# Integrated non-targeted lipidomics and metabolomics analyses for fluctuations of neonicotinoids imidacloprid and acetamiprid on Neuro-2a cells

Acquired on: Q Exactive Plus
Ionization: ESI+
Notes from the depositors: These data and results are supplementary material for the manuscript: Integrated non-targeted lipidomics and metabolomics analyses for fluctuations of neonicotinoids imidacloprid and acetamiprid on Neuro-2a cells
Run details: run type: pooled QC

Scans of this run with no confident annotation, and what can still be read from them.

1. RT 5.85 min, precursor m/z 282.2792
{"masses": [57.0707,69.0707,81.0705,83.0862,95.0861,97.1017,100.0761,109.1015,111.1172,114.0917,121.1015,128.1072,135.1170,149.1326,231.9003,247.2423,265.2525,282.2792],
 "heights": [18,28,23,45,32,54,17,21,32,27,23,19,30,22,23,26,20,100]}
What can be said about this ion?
Likely formula C18H35NO ([M+H]+, ion C18H36NO+).
Peak formulas, by exact mass: 282.2792 = C18H36NO+ precursor; 265.2525 = C18H33O+ loss of NH3; 247.2423 = C18H31+ loss of H2O + NH3; 149.1326 = C11H17+; 135.1170 = C10H15+; 128.1072 = C7H14NO+; 121.1015 = C9H13+; 114.0917 = C6H12NO+; 111.1172 = C8H15+; 109.1015 = C8H13+; 100.0761 = C5H10NO+; 97.1017 = C7H13+; 95.0861 = C7H11+; 83.0862 = C6H11+; 81.0705 = C6H9+; 69.0707 = C5H9+; 57.0707 = C4H9+

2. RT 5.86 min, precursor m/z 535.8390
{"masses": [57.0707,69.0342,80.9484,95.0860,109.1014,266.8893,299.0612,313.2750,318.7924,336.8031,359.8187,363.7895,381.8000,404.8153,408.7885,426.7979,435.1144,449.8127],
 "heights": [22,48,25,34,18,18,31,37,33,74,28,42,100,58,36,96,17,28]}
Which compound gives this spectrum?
Likely inorganic or metal-containing ion.

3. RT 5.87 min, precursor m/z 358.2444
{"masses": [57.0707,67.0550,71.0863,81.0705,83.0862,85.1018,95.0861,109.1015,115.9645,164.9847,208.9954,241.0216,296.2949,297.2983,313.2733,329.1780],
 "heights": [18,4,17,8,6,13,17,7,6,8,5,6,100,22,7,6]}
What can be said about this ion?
By mass alone: 109.1015 C8H13+, 95.0861 C7H11+, 85.1018 C6H13+, 83.0862 C6H11+, 81.0705 C6H9+, 71.0863 C5H11+. No confident formula. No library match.

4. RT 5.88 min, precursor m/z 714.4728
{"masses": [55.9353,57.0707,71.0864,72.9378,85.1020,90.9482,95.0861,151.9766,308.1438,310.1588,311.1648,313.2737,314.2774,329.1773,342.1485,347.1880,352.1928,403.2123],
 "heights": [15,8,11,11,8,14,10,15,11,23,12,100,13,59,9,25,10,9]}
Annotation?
By mass alone: 95.0861 C7H11+, 85.1020 C6H13+, 71.0864 C5H11+. No confident formula. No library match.

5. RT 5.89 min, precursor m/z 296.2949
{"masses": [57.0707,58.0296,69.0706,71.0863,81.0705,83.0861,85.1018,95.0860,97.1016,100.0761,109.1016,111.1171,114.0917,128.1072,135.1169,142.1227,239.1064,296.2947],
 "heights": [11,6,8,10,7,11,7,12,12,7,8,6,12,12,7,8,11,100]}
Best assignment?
Tentatively the lipid FA 19:1 amide (C19H37NO, [M+H]+).
Peak formulas, by exact mass: 296.2947 = C19H38NO+ precursor; 142.1227 = C8H16NO+; 135.1169 = C10H15+; 128.1072 = C7H14NO+; 114.0917 = C6H12NO+; 111.1171 = C8H15+; 109.1016 = C8H13+; 100.0761 = C5H10NO+; 97.1016 = C7H13+; 95.0860 = C7H11+; 85.1018 = C6H13+; 83.0861 = C6H11+; 81.0705 = C6H9+; 71.0863 = C5H11+; 69.0706 = C5H9+; 58.0296 = C2H4NO+; 57.0707 = C4H9+

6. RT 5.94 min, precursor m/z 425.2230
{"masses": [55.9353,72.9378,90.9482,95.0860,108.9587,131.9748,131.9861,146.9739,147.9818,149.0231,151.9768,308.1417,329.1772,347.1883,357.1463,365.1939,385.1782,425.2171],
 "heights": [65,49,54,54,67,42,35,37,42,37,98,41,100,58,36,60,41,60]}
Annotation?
By mass alone: 95.0860 C7H11+. No confident formula. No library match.

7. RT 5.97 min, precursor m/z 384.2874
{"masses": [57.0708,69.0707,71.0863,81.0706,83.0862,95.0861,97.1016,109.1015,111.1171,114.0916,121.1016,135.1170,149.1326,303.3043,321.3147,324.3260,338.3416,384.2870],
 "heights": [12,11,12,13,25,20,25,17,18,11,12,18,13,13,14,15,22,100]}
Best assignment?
Tentatively the lipid FA 19:3;O amide of pyrrolidine (C23H39NO2, [M+Na]+). Another ion of the same compound would help confirm this.
Peak formulas, by exact mass: 384.2870 = C23H39NNaO2+ precursor; 149.1326 = C11H17+; 135.1170 = C10H15+; 121.1016 = C9H13+; 114.0916 = C6H12NO+; 111.1171 = C8H15+; 109.1015 = C8H13+; 97.1016 = C7H13+; 95.0861 = C7H11+; 83.0862 = C6H11+; 81.0706 = C6H9+; 71.0863 = C5H11+; 69.0707 = C5H9+; 57.0708 = C4H9+

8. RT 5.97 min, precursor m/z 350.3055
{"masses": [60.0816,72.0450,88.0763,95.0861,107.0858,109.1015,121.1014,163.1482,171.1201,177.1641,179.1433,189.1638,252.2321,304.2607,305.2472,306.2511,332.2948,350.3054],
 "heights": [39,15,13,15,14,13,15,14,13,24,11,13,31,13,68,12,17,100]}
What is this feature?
Composition C22H40NO2+; not identified further.
Peak formulas, by exact mass: 350.3054 = C22H40NO2+ precursor; 332.2948 = C22H38NO+ loss of H2O; 189.1638 = C14H21+; 179.1433 = C12H19O+; 177.1641 = C13H21+; 163.1482 = C12H19+; 121.1014 = C9H13+; 109.1015 = C8H13+; 107.0858 = C8H11+; 95.0861 = C7H11+; 88.0763 = C4H10NO+; 72.0450 = C3H6NO+; 60.0816 = C3H10N+

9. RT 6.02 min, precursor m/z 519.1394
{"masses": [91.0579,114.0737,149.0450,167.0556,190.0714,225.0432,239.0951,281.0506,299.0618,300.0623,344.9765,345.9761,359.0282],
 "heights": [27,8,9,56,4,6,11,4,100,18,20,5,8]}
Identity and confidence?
Likely siloxane background ion.

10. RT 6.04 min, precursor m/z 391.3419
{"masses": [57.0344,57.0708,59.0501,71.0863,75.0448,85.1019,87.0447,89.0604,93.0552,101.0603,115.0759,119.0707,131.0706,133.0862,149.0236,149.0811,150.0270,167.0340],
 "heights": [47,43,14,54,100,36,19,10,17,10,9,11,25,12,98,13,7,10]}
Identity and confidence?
[M+H]+ of C22H46O5; a weak lead is 3-(3-hexadecoxy-2-hydroxypropoxy)propane-1,2-diol, CCCCCCCCCCCCCCCCOCC(O)COCC(O)CO or something close to it.
Peak formulas, by exact mass: 149.0811 = C6H13O4+; 131.0706 = C6H11O3+; 119.0707 = C5H11O3+; 115.0759 = C6H11O2+; 101.0603 = C5H9O2+; 93.0552 = C3H9O3+; 87.0447 = C4H7O2+; 85.1019 = C6H13+; 75.0448 = C3H7O2+; 71.0863 = C5H11+; 59.0501 = C3H7O+; 57.0708 = C4H9+; 57.0344 = C3H5O+
Chance of each structure for C22H46O5 [M+H]+: 0.22 3-(3-hexadecoxy-2-hydroxypropoxy)propane-1,2-diol, CCCCCCCCCCCCCCCCOCC(O)COCC(O)CO; 0.14 CC(C)CCCC(C)CCCC(C)CCCOCC(O)COCC(O)CO; 0.64 not listed

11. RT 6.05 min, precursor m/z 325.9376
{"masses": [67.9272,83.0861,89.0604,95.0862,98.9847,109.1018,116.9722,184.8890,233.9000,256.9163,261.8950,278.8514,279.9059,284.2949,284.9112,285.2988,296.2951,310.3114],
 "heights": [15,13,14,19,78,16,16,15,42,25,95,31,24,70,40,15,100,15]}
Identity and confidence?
Likely inorganic or metal-containing ion.

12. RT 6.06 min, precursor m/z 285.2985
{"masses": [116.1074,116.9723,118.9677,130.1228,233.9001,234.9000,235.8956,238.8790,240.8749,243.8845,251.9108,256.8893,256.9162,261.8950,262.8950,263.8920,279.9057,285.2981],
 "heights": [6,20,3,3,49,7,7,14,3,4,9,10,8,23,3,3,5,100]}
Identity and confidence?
No confident formula. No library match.

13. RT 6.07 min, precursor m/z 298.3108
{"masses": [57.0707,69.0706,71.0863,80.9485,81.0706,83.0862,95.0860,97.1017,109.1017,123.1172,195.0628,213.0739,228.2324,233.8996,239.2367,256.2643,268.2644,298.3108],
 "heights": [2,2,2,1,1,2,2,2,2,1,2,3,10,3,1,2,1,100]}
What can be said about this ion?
Likely formula C19H39NO ([M+H]+, ion C19H40NO+).
Peak formulas, by exact mass: 298.3108 = C19H40NO+ precursor; 268.2644 = C17H34NO+ loss of C2H6; 256.2643 = C16H34NO+ loss of C3H6; 228.2324 = C14H30NO+ loss of C5H10; 123.1172 = C9H15+; 109.1017 = C8H13+; 97.1017 = C7H13+; 95.0860 = C7H11+; 83.0862 = C6H11+; 81.0706 = C6H9+; 71.0863 = C5H11+; 69.0706 = C5H9+; 57.0707 = C4H9+

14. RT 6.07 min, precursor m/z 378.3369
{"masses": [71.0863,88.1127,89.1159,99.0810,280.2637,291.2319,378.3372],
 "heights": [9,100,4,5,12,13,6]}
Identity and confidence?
Likely formula C24H43NO2 ([M+H]+, ion C24H44NO2+).
Peak formulas, by exact mass: 378.3372 = C24H44NO2+ precursor; 291.2319 = C19H31O2+ loss of C5H13N; 280.2637 = C18H34NO+ loss of C6H10O; 99.0810 = C6H11O+; 88.1127 = C5H14N+; 71.0863 = C5H11+

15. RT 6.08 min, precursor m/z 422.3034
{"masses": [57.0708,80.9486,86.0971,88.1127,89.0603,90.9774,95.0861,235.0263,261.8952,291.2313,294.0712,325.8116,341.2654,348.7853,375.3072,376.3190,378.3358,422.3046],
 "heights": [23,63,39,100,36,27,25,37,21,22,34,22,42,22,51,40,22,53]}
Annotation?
By mass alone: 95.0861 C7H11+, 89.0603 C4H9O2+, 88.1127 C5H14N+, 86.0971 C5H12N+. Often a marker: 89.0603 (polyethylene glycol unit), 86.0971 (leucine or isoleucine immonium); isomers are possible. No confident formula. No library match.

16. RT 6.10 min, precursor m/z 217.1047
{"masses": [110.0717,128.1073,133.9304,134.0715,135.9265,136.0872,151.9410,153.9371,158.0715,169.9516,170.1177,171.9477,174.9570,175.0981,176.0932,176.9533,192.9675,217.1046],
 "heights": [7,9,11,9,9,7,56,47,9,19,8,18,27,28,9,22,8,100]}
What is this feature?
By mass alone: 136.0872 C7H10N3+, 134.0715 C7H8N3+, 110.0717 C5H8N3+. No confident formula. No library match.

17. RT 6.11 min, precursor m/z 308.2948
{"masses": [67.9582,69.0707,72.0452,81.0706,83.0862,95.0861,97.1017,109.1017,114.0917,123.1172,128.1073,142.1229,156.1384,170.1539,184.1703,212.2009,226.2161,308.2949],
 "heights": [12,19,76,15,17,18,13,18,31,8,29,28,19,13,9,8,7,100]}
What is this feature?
Tentatively the lipid FA 18:2 amide of dimethylamine (C20H37NO, [M+H]+).
Peak formulas, by exact mass: 308.2949 = C20H38NO+ precursor; 212.2009 = C13H26NO+ loss of C7H12; 184.1703 = C11H22NO+; 170.1539 = C10H20NO+; 156.1384 = C9H18NO+; 142.1229 = C8H16NO+; 128.1073 = C7H14NO+; 123.1172 = C9H15+; 114.0917 = C6H12NO+; 109.1017 = C8H13+; 97.1017 = C7H13+; 95.0861 = C7H11+; 83.0862 = C6H11+; 81.0706 = C6H9+; 72.0452 = C3H6NO+; 69.0707 = C5H9+

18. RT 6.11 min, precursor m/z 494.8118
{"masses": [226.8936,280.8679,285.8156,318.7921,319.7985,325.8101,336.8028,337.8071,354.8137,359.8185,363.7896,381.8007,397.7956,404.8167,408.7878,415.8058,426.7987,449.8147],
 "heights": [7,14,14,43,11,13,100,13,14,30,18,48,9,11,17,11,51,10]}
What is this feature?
Likely inorganic or metal-containing ion.

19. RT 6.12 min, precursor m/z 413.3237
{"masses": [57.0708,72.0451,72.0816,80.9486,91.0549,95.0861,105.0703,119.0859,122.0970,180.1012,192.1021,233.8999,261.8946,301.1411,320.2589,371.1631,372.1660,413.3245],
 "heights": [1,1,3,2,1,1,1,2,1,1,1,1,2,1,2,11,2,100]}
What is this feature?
Composition C22H46NaO5+; not identified further. Another ion of the same compound would help confirm this.

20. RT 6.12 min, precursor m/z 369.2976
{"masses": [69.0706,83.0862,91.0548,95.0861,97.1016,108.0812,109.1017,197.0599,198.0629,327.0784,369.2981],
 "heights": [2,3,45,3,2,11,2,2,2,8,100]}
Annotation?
By mass alone: 109.1017 C8H13+, 108.0812 C7H10N+, 95.0861 C7H11+, 91.0548 C7H7+, 83.0862 C6H11+. Often a marker: 91.0548 (benzyl or tropylium); isomers are possible. No confident formula. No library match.

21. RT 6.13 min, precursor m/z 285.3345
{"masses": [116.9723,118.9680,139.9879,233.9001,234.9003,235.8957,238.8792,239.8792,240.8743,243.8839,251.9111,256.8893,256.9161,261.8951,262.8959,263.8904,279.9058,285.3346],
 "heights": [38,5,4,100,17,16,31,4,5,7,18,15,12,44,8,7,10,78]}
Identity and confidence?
Likely inorganic or metal-containing ion.

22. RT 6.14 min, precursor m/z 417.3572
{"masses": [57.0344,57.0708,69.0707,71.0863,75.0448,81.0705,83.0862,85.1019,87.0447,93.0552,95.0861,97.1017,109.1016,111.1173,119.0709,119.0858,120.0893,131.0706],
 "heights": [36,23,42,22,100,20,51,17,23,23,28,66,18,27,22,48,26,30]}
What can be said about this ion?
Likely formula C24H48O5 ([M+H]+, ion C24H49O5+). Class: Glycerolipids.
Peak formulas, by exact mass: 131.0706 = C6H11O3+; 119.0858 = C9H11+; 119.0709 = C5H11O3+; 111.1173 = C8H15+; 109.1016 = C8H13+; 97.1017 = C7H13+; 95.0861 = C7H11+; 93.0552 = C3H9O3+; 87.0447 = C4H7O2+; 85.1019 = C6H13+; 83.0862 = C6H11+; 81.0705 = C6H9+; 75.0448 = C3H7O2+; 71.0863 = C5H11+; 69.0707 = C5H9+; 57.0708 = C4H9+; 57.0344 = C3H5O+
Chance of each structure for C24H48O5 [M+H]+: 0.44 CCCCCCCCC=CCCCCCCCCOCC(O)COCC(O)CO; 0.12 CCCCCCCCC=CCCCCCCCCOC(CO)COCC(O)CO; 0.44 not listed

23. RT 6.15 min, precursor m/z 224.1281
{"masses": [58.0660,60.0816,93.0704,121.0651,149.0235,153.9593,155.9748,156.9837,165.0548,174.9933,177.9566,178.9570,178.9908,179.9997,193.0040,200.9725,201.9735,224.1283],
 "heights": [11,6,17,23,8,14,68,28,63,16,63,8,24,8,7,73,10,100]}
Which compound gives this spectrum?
Best ion formula, uncertain: C12H18NO3+. Much of the strong signal is not assigned to this ion.

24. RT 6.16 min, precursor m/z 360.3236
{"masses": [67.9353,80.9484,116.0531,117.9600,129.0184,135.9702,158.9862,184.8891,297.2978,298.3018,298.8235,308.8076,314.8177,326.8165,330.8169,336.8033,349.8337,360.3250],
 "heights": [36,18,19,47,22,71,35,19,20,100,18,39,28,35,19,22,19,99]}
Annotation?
Composition C22H43NNaO+; not identified further. Another ion of the same compound would help confirm this. Much of the strong signal is not assigned to this ion.

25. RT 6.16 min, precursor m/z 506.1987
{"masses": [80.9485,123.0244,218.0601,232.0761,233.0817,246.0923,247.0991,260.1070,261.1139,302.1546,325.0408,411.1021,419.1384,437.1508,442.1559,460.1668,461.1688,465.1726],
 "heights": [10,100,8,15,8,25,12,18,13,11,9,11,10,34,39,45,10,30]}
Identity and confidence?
No confident formula. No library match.
